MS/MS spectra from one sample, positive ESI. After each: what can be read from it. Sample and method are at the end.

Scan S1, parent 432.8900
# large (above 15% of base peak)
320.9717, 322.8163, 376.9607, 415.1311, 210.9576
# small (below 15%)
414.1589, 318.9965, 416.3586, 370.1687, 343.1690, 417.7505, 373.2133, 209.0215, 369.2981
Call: Reads as inorganic or metal-containing ion. A better scan would help confirm this. (p = 0.78). Eluted at 2.0 min.

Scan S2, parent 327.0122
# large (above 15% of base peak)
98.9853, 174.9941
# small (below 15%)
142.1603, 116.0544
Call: Tentative composition C9H19Cl3O4P+. (p = 0.80). Eluted at 2.2 min.
Ranked candidates for C9H18Cl3O4P [M+H]+: Tris(2-chloropropyl) phosphate, CC(Cl)COP(=O)(OCC(C)Cl)OCC(C)Cl, p=0.38; Tris(1-chloro-2-propyl)phosphate, CC(CCl)OP(=O)(OC(C)CCl)OC(C)CCl, p=0.17; bis(1-chloropropan-2-yl) 2-chloropropyl phosphate, CC(Cl)COP(=O)(OC(C)CCl)OC(C)CCl, p=0.06; 1-chloropropan-2-yl bis(2-chloropropyl) phosphate, CC(Cl)COP(=O)(OCC(C)Cl)OC(C)CCl, p=0.04; Tris(3-chloropropyl) phosphate, O=P(OCCCCl)(OCCCCl)OCCCCl, p=0.04; not listed, p=0.31

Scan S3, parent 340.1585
# large (above 15% of base peak)
305.1204 [C20H17O3+ (H2O + NH3 lost)], 287.1098 [C20H15O2+ (2 H2O + NH3 lost)], 261.1296 [C19H17O+ (CH5NO3 lost)], 261.0934 [C18H13O2+ (C2H9NO2 lost)], 249.0936 [C17H13O2+ (C3H9NO2 lost)], 221.0984 [C16H13O+ (C4H9NO3 lost)], 259.1135 [C19H15O+ (CH7NO3 lost)]
# small (below 15%)
275.1092 [C19H15O2+ (CH7NO2 lost)], 324.9893, 330.9223, 161.0615 [C10H9O2+ (C10H13NO2 lost)], 323.1302 [C20H19O4+ (NH3 lost)], 243.1198 [C19H15+ (CH7NO4 lost)], 204.0532
Call: Tentative composition C20H22NO4+. (p = 0.51). Eluted at 2.2 min.

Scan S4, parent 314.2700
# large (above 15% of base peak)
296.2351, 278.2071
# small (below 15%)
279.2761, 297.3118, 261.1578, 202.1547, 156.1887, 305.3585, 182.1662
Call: Ion formula C18H36NO3+; adduct and structure open. A better scan would help confirm this. Eluted at 2.5 min.

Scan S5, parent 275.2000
# large (above 15% of base peak)
275.2034 [C18H27O2+ precursor]
# small (below 15%)
257.1927 [C18H25O+ (H2O lost)], 247.2084 [C17H27O+ (CO lost)], 239.1818 [C18H23+ (2 H2O lost)], 177.1288 [C12H17O+ (C6H10O lost)], 229.1973 [C17H25+ (CH2O2 lost)], 179.1450 [C12H19O+ (C6H8O lost)], 163.1134 [C11H15O+ (C7H12O lost)], 123.1183 [C9H15+ (C9H12O2 lost)], 175.1139 [C12H15O+ (C6H12O lost)], 191.1439 [C13H19O+ (C5H8O lost)], 201.1294 [C14H17O+ (C4H10O lost)], 215.1813 [C16H23+ (C2H4O2 lost)], 135.0813 [C9H11O+ (C9H16O lost)]
Call: Tentative composition C18H27O2+. (p = 0.80). Eluted at 2.6 min.
Ranked candidates for C18H26O2 [M+H]+: Nandrolone, CC12CCC3C4CCC(=O)C=C4CCC3C1CCC2O, p=0.07; CC12CCC3C4=CC(=O)CCC4CCC3C1CCC2O, p=0.07; not listed, p=0.86

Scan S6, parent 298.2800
# large (above 15% of base peak)
245.2290 [C18H29+ (2 H2O + NH3 lost)], 97.1022 [C7H13+], 263.2397 [C18H31O+ (H2O + NH3 lost)], 253.2553 [C17H33O+ (CH3NO lost)], 109.1023 [C8H13+ (C10H23NO2 lost)], 95.0866 [C7H11+], 111.1180 [C8H15+ (C10H21NO2 lost)], 281.2506 [C18H33O2+ (NH3 lost)], 298.2773 [C18H36NO2+ precursor], 155.1445 [C10H19O+ (C8H17NO lost)], 123.1180 [C9H15+ (C9H21NO2 lost)], 141.1288 [C9H17O+ (C9H19NO lost)], 161.1341 [C12H17+ (C6H19NO2 lost)], 133.1024 [C10H13+ (C8H23NO2 lost)]
Call: Tentative composition C18H36NO2+. (p = 0.79). Eluted at 2.7 min.

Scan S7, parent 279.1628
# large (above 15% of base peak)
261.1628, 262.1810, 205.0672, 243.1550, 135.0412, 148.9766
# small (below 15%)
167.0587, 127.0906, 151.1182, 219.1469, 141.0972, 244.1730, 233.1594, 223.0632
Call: Ion formula C16H23O4+; adduct and structure open. A better scan would help confirm this. Much of the strong signal is not assigned to this ion. Eluted at 2.8 min.

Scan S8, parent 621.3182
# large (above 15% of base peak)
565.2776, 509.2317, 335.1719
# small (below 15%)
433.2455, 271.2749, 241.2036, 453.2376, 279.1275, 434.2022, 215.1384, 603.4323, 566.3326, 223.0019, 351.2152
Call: Ion formula C33H51O7P2+; adduct and structure open. A better scan would help confirm this. Much of the strong signal is not assigned to this ion. Eluted at 2.8 min.

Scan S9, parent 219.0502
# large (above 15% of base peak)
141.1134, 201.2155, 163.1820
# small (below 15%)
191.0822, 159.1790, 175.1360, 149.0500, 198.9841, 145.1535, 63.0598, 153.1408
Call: Ion formula C12H11O2S+; adduct and structure open. A better scan would help confirm this. Much of the strong signal is not assigned to this ion. Eluted at 2.9 min.

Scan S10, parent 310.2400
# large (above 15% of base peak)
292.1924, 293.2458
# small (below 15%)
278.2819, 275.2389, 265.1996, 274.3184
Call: Ion formula C18H32NO3+; adduct and structure open. A better scan would help confirm this. Much of the strong signal is not assigned to this ion. Eluted at 3.1 min.

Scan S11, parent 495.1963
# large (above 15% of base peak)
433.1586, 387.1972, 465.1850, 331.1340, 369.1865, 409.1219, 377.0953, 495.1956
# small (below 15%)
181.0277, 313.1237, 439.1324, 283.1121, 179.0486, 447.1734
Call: Losses from the precursor: CH2O to 465.1850. Ranked ion formulas (unconfirmed): C30H27N2O5+, score 0.08. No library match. Eluted at 3.2 min.

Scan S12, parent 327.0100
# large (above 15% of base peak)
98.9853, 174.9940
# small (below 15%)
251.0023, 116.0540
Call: Tentative composition C9H19Cl3O4P+. (p = 0.80). Eluted at 3.2 min.
Ranked candidates for C9H18Cl3O4P [M+H]+: Tris(2-chloropropyl) phosphate, CC(Cl)COP(=O)(OCC(C)Cl)OCC(C)Cl, p=0.39; Tris(1-chloro-2-propyl)phosphate, CC(CCl)OP(=O)(OC(C)CCl)OC(C)CCl, p=0.17; bis(1-chloropropan-2-yl) 2-chloropropyl phosphate, CC(Cl)COP(=O)(OC(C)CCl)OC(C)CCl, p=0.06; 1-chloropropan-2-yl bis(2-chloropropyl) phosphate, CC(Cl)COP(=O)(OCC(C)Cl)OC(C)CCl, p=0.04; Tris(3-chloropropyl) phosphate, O=P(OCCCCl)(OCCCCl)OCCCCl, p=0.04; not listed, p=0.30

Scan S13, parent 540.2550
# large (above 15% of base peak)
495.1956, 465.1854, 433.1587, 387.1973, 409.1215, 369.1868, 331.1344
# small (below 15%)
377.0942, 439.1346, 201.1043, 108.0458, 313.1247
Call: Losses from the precursor: C2H7N to 495.1956. Ranked ion formulas (unconfirmed): C30H39NO6P+, score 0.12. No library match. Eluted at 3.2 min.

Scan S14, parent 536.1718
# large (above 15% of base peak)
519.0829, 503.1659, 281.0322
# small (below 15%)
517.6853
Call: Reads as siloxane background ion. A better scan would help confirm this. (p = 0.93). Eluted at 3.3 min.

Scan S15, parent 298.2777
# large (above 15% of base peak)
263.2397 [C18H31O+ (H2O + NH3 lost)], 245.2291 [C18H29+ (2 H2O + NH3 lost)], 97.1023 [C7H13+], 281.2505 [C18H33O2+ (NH3 lost)], 155.1447 [C10H19O+ (C8H17NO lost)], 298.2774 [C18H36NO2+ precursor], 95.0866 [C7H11+], 253.2554 [C17H33O+ (CH3NO lost)], 109.1024 [C8H13+ (C10H23NO2 lost)], 111.1181 [C8H15+ (C10H21NO2 lost)], 123.1182 [C9H15+ (C9H21NO2 lost)], 141.1288 [C9H17O+ (C9H19NO lost)], 161.1342 [C12H17+ (C6H19NO2 lost)], 165.1292
Call: Tentative composition C18H36NO2+. (p = 0.88). Eluted at 3.6 min.
Ranked candidates: 5-(Tetradec-5-en-1-yl)oxolan-2-one, CCCCCCCCC=CCCCCC1CCC(=O)O1 as [M+NH4]+, p=0.06; amino (Z)-octadec-9-enoate, CCCCCCCCC=CCCCCCCCC(=O)ON as [M+H]+, p=0.04; not listed, p=0.90

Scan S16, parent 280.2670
# large (above 15% of base peak)
280.2661 [C18H34NO+ precursor], 263.2393 [C18H31O+ (NH3 lost)], 245.2287 [C18H29+ (H2O + NH3 lost)]
# small (below 15%)
95.0865 [C7H11+ (C11H23NO lost)], 109.1022 [C8H13+ (C10H21NO lost)], 123.1180 [C9H15+ (C9H19NO lost)], 165.1656 [C12H21+ (C6H13NO lost)], 97.1022 [C7H13+ (C11H21NO lost)], 151.1496 [C11H19+ (C7H15NO lost)], 128.1084 [C7H14NO+ (C11H20 lost)], 163.1497 [C12H19+ (C6H15NO lost)], 179.1807 [C13H23+ (C5H11NO lost)], 161.1341, 114.0925 [C6H12NO+ (C12H22 lost)]
Call: Tentatively the lipid FA 18:2 amide (C18H33NO, [M+H]+). (p = 0.56). Eluted at 3.9 min.

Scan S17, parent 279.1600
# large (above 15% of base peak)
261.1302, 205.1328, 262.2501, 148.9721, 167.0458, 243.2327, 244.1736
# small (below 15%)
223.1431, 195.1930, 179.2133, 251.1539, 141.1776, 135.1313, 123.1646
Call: Ion formula C16H23O4+; adduct and structure open. A better scan would help confirm this. Much of the strong signal is not assigned to this ion. Eluted at 3.9 min.

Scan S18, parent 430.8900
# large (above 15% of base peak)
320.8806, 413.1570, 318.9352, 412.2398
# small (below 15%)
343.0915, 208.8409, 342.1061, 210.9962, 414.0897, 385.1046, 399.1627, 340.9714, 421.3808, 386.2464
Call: Reads as inorganic or metal-containing ion. A better scan would help confirm this. (p = 0.78). Eluted at 4.1 min.

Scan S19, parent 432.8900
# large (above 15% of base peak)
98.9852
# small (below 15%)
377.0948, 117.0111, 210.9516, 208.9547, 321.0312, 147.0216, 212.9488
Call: Reads as inorganic or metal-containing ion. (p = 0.80). Eluted at 4.1 min.

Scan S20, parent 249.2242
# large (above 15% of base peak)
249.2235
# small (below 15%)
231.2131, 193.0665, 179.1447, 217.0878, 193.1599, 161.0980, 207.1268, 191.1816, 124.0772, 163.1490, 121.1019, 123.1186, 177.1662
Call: Losses from the precursor: H2O to 231.2131. Small ions: 123.1186 C9H15+. No confident formula. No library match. Eluted at 4.2 min.

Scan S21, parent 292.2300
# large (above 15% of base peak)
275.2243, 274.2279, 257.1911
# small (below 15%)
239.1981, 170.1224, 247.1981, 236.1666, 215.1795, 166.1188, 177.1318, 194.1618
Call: Tentative composition C18H30NO2+. A better scan would help confirm this. Eluted at 4.5 min.

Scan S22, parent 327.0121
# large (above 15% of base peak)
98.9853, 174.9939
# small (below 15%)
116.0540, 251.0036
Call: Tentative composition C9H19Cl3O4P+. (p = 0.80). Eluted at 4.7 min.
Ranked candidates for C9H18Cl3O4P [M+H]+: Tris(2-chloropropyl) phosphate, CC(Cl)COP(=O)(OCC(C)Cl)OCC(C)Cl, p=0.39; Tris(1-chloro-2-propyl)phosphate, CC(CCl)OP(=O)(OC(C)CCl)OC(C)CCl, p=0.17; bis(1-chloropropan-2-yl) 2-chloropropyl phosphate, CC(Cl)COP(=O)(OC(C)CCl)OC(C)CCl, p=0.06; 1-chloropropan-2-yl bis(2-chloropropyl) phosphate, CC(Cl)COP(=O)(OCC(C)Cl)OC(C)CCl, p=0.04; Tris(3-chloropropyl) phosphate, O=P(OCCCCl)(OCCCCl)OCCCCl, p=0.04; not listed, p=0.30

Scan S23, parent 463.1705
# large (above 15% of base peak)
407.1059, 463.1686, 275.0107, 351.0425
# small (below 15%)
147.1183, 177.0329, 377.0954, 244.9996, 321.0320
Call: Losses from the precursor: C4H8 to 407.1059. Small ions: 147.1183 C11H15+. No confident formula. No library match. Eluted at 4.8 min.

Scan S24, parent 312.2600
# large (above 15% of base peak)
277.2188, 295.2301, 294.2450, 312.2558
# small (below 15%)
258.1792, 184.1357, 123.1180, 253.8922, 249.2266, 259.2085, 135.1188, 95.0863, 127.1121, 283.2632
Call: Small ions: 95.0863 C7H11+. No confident formula. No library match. Eluted at 4.9 min.

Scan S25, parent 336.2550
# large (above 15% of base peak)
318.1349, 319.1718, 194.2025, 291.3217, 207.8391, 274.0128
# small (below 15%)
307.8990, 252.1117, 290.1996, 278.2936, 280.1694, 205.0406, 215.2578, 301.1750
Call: Tentative composition C20H34NO3+. A better scan would help confirm this. Eluted at 5.0 min.

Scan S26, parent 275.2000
# large (above 15% of base peak)
275.2037 [C18H27O2+ precursor], 247.2085 [C17H27O+ (CO lost)], 179.1451 [C12H19O+ (C6H8O lost)]
# small (below 15%)
257.1930 [C18H25O+ (H2O lost)], 231.1768 [C16H23O+ (C2H4O lost)], 149.0976 [C10H13O+ (C8H14O lost)], 229.1976 [C17H25+ (CH2O2 lost)], 163.1135 [C11H15O+ (C7H12O lost)], 177.1292 [C12H17O+ (C6H10O lost)], 127.1131 [C8H15O+ (C10H12O lost)], 145.1028 [C11H13+ (C7H14O2 lost)], 131.0869 [C10H11+ (C8H16O2 lost)], 95.0866 [C7H11+ (C11H16O2 lost)], 257.1560
Call: Tentative composition C18H27O2+. (p = 0.80). Eluted at 5.1 min.

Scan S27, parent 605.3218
# large (above 15% of base peak)
335.1747, 549.3107, 279.1207 [C22H15+], 271.2193, 493.3156, 297.1386
# small (below 15%)
241.1120, 215.1492, 353.2177, 159.0883, 243.1472, 223.0310 [C7H13O4P2+], 437.2468, 343.1860
Call: Likely Bis (2,4-di-tert-butylphenyl) pentaerythritol diphosphite, CC(C)(C)c1ccc(OP2OCC3(CO2)COP(Oc2ccc(C(C)(C)C)cc2C(C)(C)C)OC3)c(C(C)(C)C)c1 (C33H50O6P2, [M+H]+). Class: Benzene and substituted derivatives. A better scan would help confirm this. (p = 0.73). Eluted at 5.2 min.
Ranked candidates for C33H50O6P2 [M+H]+: Bis (2,4-di-tert-butylphenyl) pentaerythritol diphosphite, CC(C)(C)c1ccc(OP2OCC3(CO2)COP(Oc2ccc(C(C)(C)C)cc2C(C)(C)C)OC3)c(C(C)(C)C)c1, p=0.73; not listed, p=0.27

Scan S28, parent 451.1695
# large (above 15% of base peak)
245.0002 [C5H11O7P2+], 199.0388, 181.0280 [C5H10O5P+]
# small (below 15%)
395.1060 [C15H25O8P2+ (C4H8 lost)], 451.1692 [C19H33O8P2+ precursor], 147.0222 [C5H8O3P+], 377.0955 [C15H23O7P2+ (C4H10O lost)], 117.0113, 165.0330 [C5H10O4P+], 433.1586 [C19H31O7P2+ (H2O lost)], 151.0171, 331.1337, 98.9852, 215.0855
Call: Tentative composition C19H33O8P2+. (p = 0.51). Eluted at 5.5 min.

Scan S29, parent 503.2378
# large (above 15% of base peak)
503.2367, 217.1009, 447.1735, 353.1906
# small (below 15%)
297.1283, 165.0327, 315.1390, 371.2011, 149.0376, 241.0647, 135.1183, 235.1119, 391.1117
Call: Losses from the precursor: C4H8 to 447.1735. Ranked ion formulas (unconfirmed): C24H41O7P2+, score 0.13. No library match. Eluted at 5.5 min.

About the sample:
Source: Mus musculus
Instrument: LTQ Orbitrap Velos
Preparation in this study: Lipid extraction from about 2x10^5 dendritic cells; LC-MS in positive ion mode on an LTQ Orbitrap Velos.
Treatment: untreated
Time: 0 h
Method: lipidomics, positive mode, LTQ Orbitrap Velos
Material: dendritic cells
Data set: Mouse dendritic cell lipidome response to wild-type West Nile virus (WNV-NY)
